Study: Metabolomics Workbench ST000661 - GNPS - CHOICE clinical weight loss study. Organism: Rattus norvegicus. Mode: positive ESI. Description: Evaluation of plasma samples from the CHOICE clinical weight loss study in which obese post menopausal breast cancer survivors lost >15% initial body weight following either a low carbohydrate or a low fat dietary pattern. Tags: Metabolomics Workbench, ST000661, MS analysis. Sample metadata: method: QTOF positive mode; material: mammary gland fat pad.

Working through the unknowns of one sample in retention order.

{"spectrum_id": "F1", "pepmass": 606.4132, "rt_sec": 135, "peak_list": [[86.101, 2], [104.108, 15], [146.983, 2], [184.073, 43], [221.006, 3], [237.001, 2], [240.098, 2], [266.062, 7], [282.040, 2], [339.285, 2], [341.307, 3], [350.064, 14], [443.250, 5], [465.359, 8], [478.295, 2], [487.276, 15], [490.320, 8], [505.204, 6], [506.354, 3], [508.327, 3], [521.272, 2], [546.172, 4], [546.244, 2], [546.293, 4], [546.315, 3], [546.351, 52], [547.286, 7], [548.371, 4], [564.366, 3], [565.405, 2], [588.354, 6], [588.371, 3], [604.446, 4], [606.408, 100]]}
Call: Best ion formula, uncertain: C31H61NO8P+.

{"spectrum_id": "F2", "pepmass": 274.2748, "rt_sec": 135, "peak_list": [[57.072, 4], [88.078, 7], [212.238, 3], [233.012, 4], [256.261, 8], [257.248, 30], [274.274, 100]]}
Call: The ion is C16H36NO2+. (p = 1.00).
Fragment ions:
  274.274 C16H36NO2+ precursor
  257.248 C16H33O2+ (loss of NH3)
  212.238 C14H30N+ (loss of C2H6O2)
Possible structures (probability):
  Palmitic acid, CCCCCCCCCCCCCCCC(=O)O as [M+NH4]+ (30%)
  3-[dodecyl(methyl)amino]propane-1,1-diol, CCCCCCCCCCCCN(C)CCC(O)O as [M+H]+ (3%)
  not listed (67%)

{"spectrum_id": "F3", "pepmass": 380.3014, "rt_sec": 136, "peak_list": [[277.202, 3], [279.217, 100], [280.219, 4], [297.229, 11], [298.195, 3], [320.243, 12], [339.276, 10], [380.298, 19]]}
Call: Ranked ion formulas (unconfirmed): C19H42NO6+, score 0.46.

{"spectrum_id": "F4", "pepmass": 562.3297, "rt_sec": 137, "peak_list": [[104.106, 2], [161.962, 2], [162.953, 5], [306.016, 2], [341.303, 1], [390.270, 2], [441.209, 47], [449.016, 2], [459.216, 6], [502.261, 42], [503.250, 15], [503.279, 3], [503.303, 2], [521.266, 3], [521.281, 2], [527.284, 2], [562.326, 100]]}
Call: Best ion formula, uncertain: C26H54KNO7P+. A better scan would help confirm this.

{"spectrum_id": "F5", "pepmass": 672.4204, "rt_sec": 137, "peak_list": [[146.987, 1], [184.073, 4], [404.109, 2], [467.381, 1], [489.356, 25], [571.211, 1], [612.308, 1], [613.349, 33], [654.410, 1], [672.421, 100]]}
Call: Best ion formula, uncertain: C33H64NNaO9P+. (p = 0.65).
Fragment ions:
  672.421 C33H64NNaO9P+ precursor
  613.349 C30H55NaO9P+ (loss of C3H9N)
  404.109 C14H24NNaO9P+

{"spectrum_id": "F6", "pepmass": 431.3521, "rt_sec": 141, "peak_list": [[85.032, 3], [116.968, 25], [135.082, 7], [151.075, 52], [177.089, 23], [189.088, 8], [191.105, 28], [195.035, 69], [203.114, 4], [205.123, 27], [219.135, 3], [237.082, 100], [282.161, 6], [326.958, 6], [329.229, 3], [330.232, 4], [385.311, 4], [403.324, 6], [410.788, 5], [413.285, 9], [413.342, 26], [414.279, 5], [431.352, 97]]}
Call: Best ion formula, uncertain: C28H47O3+.

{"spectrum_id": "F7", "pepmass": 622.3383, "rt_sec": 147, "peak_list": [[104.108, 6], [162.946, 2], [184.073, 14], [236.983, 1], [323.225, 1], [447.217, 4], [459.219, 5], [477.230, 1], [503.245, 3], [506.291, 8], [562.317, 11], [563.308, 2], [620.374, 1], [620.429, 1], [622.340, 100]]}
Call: Mass differences fit C2H4O2 to 562.317. By mass alone: 104.108 C5H14NO+. Possible markers: 104.108 (choline).

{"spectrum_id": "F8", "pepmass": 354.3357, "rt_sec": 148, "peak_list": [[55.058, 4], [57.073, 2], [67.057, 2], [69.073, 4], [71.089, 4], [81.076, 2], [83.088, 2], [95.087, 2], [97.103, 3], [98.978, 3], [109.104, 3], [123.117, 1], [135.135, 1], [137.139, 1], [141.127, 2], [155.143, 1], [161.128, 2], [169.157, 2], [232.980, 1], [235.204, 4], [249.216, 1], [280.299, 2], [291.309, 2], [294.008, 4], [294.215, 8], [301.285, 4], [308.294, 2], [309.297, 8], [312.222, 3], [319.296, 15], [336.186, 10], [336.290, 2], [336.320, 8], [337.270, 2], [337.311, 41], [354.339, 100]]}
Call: The ion is C22H44NO2+.

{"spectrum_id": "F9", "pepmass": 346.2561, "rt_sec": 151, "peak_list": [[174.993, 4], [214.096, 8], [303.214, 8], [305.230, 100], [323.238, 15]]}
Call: Ranked ion formulas (unconfirmed): C22H36NS+, score 0.23; C18H36NO5+, score 0.17.

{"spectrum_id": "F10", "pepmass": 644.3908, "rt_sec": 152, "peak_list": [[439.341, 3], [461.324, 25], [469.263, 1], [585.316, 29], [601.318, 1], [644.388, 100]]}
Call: A weak lead: PC 23:1;O, C31H60NO9P, [M+Na]+. (p = 0.54).
Fragment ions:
  644.388 C31H60NNaO9P+ precursor
  585.316 C28H51NaO9P+ (loss of C3H9N)

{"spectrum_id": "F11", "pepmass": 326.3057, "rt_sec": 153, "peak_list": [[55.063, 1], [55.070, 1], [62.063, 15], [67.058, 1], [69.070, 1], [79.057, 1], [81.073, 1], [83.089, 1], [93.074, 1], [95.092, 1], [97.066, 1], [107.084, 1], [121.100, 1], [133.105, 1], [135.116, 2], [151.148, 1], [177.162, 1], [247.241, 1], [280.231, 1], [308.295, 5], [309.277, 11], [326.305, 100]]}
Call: The ion is C20H40NO2+. A better scan would help confirm this. (p = 0.94).
Fragment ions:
  326.305 C20H40NO2+ precursor
  309.277 C20H37O2+ (loss of NH3)
  308.295 C20H38NO+ (loss of H2O)
  247.241 C18H31+ (loss of C2H9NO2)
  151.148 C11H19+
  135.116 C10H15+
  121.100 C9H13+
  69.070 C5H9+

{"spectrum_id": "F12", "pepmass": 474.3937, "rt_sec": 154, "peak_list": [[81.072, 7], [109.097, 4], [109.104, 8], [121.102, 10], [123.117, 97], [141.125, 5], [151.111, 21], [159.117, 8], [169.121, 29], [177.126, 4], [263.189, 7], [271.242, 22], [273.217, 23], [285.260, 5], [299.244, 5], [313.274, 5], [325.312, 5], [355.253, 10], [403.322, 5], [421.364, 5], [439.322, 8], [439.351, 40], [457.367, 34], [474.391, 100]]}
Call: C30H52NO3+; most likely C30H48O3 as [M+NH4]+. No structure assigned. (p = 0.82).
Fragment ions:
  474.391 C30H52NO3+ precursor
  457.367 C30H49O3+ (loss of NH3)
  403.322 C26H43O3+ (loss of C4H9N)
  325.312 C21H41O2+
  313.274 C19H37O3+
  271.242 C20H31+
  159.117 C12H15+
  151.111 C10H15O+
  123.117 C9H15+
  121.102 C9H13+

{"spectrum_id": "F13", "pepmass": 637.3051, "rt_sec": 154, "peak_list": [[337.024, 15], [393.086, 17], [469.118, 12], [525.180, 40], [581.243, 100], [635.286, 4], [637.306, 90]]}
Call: Best ion formula, uncertain: C33H51O8P2+. Another ion of the same compound would help confirm this. (p = 0.76).
Fragment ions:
  637.306 C33H51O8P2+ precursor
  581.243 C29H43O8P2+ (loss of C4H8)
  525.180 C25H35O8P2+
  469.118 C21H27O8P2+
  393.086 C15H23O8P2+

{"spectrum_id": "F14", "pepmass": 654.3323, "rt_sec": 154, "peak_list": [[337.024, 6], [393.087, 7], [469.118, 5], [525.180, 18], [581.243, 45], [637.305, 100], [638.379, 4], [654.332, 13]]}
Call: Tentatively CC(C)(C)c1ccc(OP2(=O)OCC3(CO2)COP(=O)(Oc2ccc(C(C)(C)C)cc2C(C)(C)C)OC3)c(C(C)(C)C)c1 (C33H50O8P2, [M+NH4]+). (p = 0.63).
Fragment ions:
  654.332 C33H54NO8P2+ precursor
  637.305 C33H51O8P2+ (loss of NH3)
  581.243 C29H43O8P2+ (loss of C4H11N)
  525.180 C25H35O8P2+
  469.118 C21H27O8P2+
  393.087 C15H23O8P2+
Possible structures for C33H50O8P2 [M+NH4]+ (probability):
  CC(C)(C)c1ccc(OP2(=O)OCC3(CO2)COP(=O)(Oc2ccc(C(C)(C)C)cc2C(C)(C)C)OC3)c(C(C)(C)C)c1 (63%)
  not listed (37%)

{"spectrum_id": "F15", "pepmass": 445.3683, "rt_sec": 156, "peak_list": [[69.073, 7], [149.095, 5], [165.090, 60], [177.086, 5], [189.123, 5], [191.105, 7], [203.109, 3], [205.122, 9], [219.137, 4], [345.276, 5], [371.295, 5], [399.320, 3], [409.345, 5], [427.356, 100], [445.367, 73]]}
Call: Best ion formula, uncertain: C29H49O3+. A better scan would help confirm this. (p = 0.89).
Fragment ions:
  445.367 C29H49O3+ precursor
  427.356 C29H47O2+ (loss of H2O)
  409.345 C29H45O+ (loss of 2 H2O)
  371.295 C25H39O2+ (loss of C4H10O)
  205.122 C13H17O2+
  165.090 C10H13O2+
Possible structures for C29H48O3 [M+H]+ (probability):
  Cc1c(C)c2c(c(C)c1O)CC(=O)C(C)(CCCC(C)CCCC(C)CCCC(C)C)O2 (13%)
  not listed (87%)
